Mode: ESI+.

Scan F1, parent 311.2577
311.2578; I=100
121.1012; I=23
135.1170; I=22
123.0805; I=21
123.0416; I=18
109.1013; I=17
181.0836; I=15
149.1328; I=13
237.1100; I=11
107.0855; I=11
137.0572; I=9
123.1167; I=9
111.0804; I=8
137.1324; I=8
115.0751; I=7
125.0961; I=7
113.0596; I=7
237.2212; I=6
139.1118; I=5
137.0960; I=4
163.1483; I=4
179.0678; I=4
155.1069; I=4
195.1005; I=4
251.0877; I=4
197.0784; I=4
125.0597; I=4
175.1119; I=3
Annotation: Tentatively the lipid MG 16:1 (C19H36O4, [M+H-H2O]+). Elutes at 402 s.

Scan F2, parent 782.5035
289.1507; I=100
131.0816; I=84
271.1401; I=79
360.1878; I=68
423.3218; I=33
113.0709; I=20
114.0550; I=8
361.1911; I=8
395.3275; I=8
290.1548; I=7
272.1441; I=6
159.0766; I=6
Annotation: Fragments with one fitting formula: 159.0766 C6H11N2O3+, 131.0816 C5H11N2O2+, 114.0550 C5H8NO2+, 113.0709 C5H9N2O+. Elutes at 437 s.

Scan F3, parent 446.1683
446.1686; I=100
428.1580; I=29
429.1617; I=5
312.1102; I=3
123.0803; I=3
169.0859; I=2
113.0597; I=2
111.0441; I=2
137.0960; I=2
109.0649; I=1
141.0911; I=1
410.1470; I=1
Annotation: Losses from the precursor: H2O to 428.1580. Fragments with one fitting formula: 111.0441 C6H7O2+, 109.0649 C7H9O+. Ranked ion formulas (unconfirmed): C23H25N3NaO5+ (92% of fragment height). Elutes at 328 s.

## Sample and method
Source: Streptomyces sp.
Acquired on: Q Exactive
Extract: methanol
Material: culture extract
Time: 14 days
Method: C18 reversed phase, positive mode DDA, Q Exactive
Medium: ISP-2 agar
Dataset: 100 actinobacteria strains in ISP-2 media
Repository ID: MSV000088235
